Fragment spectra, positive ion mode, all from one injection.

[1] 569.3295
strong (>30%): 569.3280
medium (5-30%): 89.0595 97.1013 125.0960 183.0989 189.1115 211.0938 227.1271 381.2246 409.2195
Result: Fragments: 409.2195 C20H34NaO7+, 381.2246 C19H34NaO6+, 125.0960 C8H13O+. Tentative composition C28H50NaO10+. Retention time: 4.6 min.

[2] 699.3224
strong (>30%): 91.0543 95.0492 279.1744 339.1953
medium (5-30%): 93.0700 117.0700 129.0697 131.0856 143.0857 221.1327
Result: Peaks explained: 279.1744 C20H23O+, 95.0492 C6H7O+, 91.0543 C7H7+. Tentative composition C34H51O15+. Confidence 0.78. Retention time: 4.6 min.

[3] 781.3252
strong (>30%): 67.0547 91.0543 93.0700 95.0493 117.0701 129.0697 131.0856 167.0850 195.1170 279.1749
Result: Ion C36H54NaO17+, likely [M+Na]+ of C36H54O17; structure open. This ion alone may not settle the call. Confidence 0.79. Retention time: 4.6 min.

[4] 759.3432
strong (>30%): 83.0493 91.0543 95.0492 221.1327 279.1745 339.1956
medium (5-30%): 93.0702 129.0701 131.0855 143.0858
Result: Tentative composition C36H55O17+. This ion alone may not settle the call. Confidence 0.81. Retention time: 4.6 min.

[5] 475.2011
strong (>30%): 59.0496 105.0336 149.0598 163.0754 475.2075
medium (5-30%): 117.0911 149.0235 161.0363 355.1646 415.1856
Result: Low-mass fragments fit 117.0911 C6H13O2+, 59.0496 C3H7O+. Retention time: 4.6 min.

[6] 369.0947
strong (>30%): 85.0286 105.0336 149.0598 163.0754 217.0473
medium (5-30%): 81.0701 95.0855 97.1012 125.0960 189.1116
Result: Candidate ion formulas, none certain: C13H22O10P+ 0.65; C18H18NaO7+ 0.20. Low-mass fragments fit 125.0960 C8H13O+, 97.1012 C7H13+, 85.0286 C4H5O2+. Retention time: 4.6 min.

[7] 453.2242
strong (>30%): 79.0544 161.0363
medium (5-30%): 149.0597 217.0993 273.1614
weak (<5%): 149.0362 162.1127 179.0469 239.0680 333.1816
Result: Candidate ion formulas, none certain: C20H38O9P+ 0.34; C25H34NaO6+ 0.08. Low-mass fragments fit 79.0544 C6H7+. Retention time: 4.6 min.

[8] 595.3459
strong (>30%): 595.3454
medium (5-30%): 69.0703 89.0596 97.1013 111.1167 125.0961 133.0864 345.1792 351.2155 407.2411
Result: Tentative composition C32H51O10+. A better scan would help confirm this. Confidence 0.68. Retention time: 4.6 min.

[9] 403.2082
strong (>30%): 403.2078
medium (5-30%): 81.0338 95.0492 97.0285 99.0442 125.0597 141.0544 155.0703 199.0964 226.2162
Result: Tentative composition C21H32NaO6+. A better scan would help confirm this. Confidence 0.75. Retention time: 4.6 min.

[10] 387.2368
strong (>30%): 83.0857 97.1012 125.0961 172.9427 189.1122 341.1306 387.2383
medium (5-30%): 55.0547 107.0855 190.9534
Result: The ion is C20H35O7+. A better scan would help confirm this. Confidence 0.93. Retention time: 4.6 min.

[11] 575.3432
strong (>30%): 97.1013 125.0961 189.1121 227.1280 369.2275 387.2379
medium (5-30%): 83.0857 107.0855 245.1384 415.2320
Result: Main product ions: 227.1280 C12H19O4+, 189.1121 C9H17O4+, 125.0961 C8H13O+. Tentative composition C29H51O11+. Retention time: 4.7 min.

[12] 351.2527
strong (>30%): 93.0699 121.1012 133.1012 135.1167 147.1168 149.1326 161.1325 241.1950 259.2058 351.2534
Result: Fragments: 259.2058 C18H27O+, 147.1168 C11H15+. Ion C21H35O4+, likely [M+H]+ of C21H34O4; structure open. Confidence 0.93. Retention time: 4.7 min.

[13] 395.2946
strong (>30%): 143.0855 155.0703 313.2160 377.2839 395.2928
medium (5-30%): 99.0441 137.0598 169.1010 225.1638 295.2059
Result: Tentative composition C27H39O2+. This ion alone may not settle the call. Confidence 0.52. Retention time: 4.7 min.

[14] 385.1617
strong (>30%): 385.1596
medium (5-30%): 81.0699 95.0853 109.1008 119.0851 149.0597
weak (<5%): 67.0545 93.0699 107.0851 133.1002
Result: Low-mass fragments fit 119.0851 C9H11+, 95.0853 C7H11+, 81.0699 C6H9+. Retention time: 4.7 min.

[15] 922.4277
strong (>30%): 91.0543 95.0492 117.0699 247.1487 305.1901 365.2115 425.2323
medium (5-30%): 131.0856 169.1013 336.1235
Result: Low-mass fragments fit 117.0699 C9H9+, 95.0492 C6H7O+, 91.0543 C7H7+. Commonly read as 91.0543 (benzyl or tropylium), though other structures fit. Retention time: 4.7 min.

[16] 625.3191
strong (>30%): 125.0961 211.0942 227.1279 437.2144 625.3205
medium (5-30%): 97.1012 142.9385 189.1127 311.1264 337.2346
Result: Fragments: 437.2144 C21H34NaO8+, 227.1279 C12H19O4+, 211.0942 C9H16NaO4+, 189.1127 C9H17O4+, 125.0961 C8H13O+, 97.1012 C7H13+. Tentative composition C30H50NaO12+. Retention time: 4.7 min.

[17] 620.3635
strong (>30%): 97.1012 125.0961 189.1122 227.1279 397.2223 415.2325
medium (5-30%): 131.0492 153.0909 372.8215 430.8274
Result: Main product ions: 415.2325 C21H35O8+, 397.2223 C21H33O7+, 227.1279 C12H19O4+, 189.1122 C9H17O4+, 125.0961 C8H13O+, 97.1012 C7H13+. Tentative composition C30H54NO12+. Retention time: 4.7 min.

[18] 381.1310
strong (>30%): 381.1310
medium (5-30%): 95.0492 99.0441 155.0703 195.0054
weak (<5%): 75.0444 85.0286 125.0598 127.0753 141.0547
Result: Tentative composition C20H22NaO6+. A better scan would help confirm this. Confidence 0.86. Retention time: 4.7 min.

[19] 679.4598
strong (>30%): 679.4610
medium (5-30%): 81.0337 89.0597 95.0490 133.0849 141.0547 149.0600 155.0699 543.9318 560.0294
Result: Likely PPG (11), CC(O)COC(C)COC(C)COC(C)COC(C)COC(C)COC(C)COC(C)COC(C)COC(C)COC(C)CO (C33H68O12, [M+Na]+). Class: Organooxygen compounds. This ion alone may not settle the call. Confidence 0.88. Retention time: 4.7 min.

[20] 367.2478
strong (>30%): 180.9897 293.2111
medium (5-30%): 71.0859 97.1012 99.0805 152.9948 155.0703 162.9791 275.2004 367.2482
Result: Fragment formulas: 293.2111 C18H29O3+, 71.0859 C5H11+. Tentative composition C21H35O5+. Confidence 0.54. Retention time: 4.7 min.

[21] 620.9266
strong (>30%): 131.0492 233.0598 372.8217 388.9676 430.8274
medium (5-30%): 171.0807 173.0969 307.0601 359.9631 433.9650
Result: Not annotated. Retention time: 4.8 min.

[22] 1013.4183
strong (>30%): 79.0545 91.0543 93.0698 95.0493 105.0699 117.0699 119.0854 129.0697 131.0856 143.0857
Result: Low-mass fragments fit 117.0699 C9H9+, 105.0699 C8H9+, 91.0543 C7H7+. Commonly read as 91.0543 (benzyl or tropylium), though other structures fit. Retention time: 4.8 min.

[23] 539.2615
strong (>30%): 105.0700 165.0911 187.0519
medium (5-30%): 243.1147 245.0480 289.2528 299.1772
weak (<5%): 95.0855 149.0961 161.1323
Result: Candidate ion formulas, none certain: C29H40NaO8+ 0.35. Low-mass fragments fit 165.0911 C10H13O2+, 105.0700 C8H9+. Retention time: 4.8 min.

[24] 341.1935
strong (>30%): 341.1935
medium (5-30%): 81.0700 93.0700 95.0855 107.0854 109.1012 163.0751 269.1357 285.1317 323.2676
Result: Tentative composition C16H30NaO6+. A better scan would help confirm this. Confidence 0.73. Retention time: 4.8 min.

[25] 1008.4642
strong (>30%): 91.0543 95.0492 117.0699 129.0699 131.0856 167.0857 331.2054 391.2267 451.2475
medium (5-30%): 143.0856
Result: Low-mass fragments fit 117.0699 C9H9+, 95.0492 C6H7O+, 91.0543 C7H7+. Commonly read as 91.0543 (benzyl or tropylium), though other structures fit. Retention time: 4.8 min.

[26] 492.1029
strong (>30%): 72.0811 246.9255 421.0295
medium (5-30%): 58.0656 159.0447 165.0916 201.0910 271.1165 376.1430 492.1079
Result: Low-mass fragments fit 165.0916 C10H13O2+, 72.0811 C4H10N+, 58.0656 C3H8N+. Retention time: 4.8 min.

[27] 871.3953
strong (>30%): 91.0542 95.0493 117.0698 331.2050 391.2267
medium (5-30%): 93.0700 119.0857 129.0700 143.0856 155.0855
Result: Low-mass fragments fit 117.0698 C9H9+, 95.0493 C6H7O+, 91.0542 C7H7+. Commonly read as 91.0542 (benzyl or tropylium), though other structures fit. Retention time: 4.8 min.

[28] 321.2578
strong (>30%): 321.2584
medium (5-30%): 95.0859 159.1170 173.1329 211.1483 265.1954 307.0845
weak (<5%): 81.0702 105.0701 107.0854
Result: Main product ions: 265.1954 C20H25+, 211.1483 C16H19+, 159.1170 C12H15+, 95.0859 C7H11+. Tentative composition C24H33+. Confidence 0.87. Retention time: 4.8 min.
Chance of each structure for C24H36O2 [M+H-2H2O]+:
  CC12CCC(O)CC1=CC(O)C1C2CCC2(C)C(C3=CCCC3)CCC12 (30%)
  CC#CC(C)(O)C1CCC2C3CC=C4CC(O)CCC4(C)C3CCC21C (7%)
  CC12CCC(C3=CCCC3)CC1=CC(O)C1C2CCC2(C)C(O)CCC12 (7%)
  C=CCC1(O)CC2C3CC=C4CC(O)CCC4(C)C3CCC2(C)C1=CC (4%)
  not listed (52%)

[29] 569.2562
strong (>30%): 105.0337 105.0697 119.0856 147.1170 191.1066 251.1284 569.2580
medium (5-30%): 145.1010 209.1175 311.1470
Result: Tentative composition C26H42NaO12+. The call may need more than this one scan. Confidence 0.68. Retention time: 4.9 min.

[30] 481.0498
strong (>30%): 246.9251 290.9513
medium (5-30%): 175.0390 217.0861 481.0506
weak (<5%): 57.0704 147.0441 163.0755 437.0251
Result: Candidate ion formulas, none certain: C12H20N4NaO11P2+ 0.40. Retention time: 4.9 min.

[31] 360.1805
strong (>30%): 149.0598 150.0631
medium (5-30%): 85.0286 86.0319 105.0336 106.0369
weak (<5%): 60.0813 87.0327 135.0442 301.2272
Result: Tentative composition C20H26NO5+. Confidence 0.53. Retention time: 4.9 min.

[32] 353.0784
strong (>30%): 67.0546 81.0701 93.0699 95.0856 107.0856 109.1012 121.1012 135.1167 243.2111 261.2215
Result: Low-mass fragments fit 95.0856 C7H11+, 81.0701 C6H9+, 67.0546 C5H7+. Retention time: 4.9 min.

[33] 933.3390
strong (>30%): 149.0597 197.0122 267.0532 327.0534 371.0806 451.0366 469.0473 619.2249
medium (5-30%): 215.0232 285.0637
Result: Not annotated. Retention time: 4.9 min.

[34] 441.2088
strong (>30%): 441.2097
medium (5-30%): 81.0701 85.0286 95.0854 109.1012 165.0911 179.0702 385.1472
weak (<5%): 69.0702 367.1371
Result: Tentative composition C20H34NaO9+. A better scan would help confirm this. Confidence 0.72. Retention time: 4.9 min.

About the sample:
Sample origin: Homo sapiens
Mass spectrometer: Q Exactive
Study design: Swab samples from skin, nasal cavity, saliva and stool of a single patient with a Staphylococcus aureus device infection were profiled by untargeted metabolomics during bacteriophage therapy added to antibiotics. The design follows the patient over time to see whether metabolite profiles change during therapy.
Time: day 20
Treatment: bacteriophage therapy with antibiotics
Material: feces swab
Extract: ethanol-water (9:1)
Method: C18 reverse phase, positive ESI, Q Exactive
Clinical group: Staphylococcus aureus device infection
Dataset: Bacteriophage
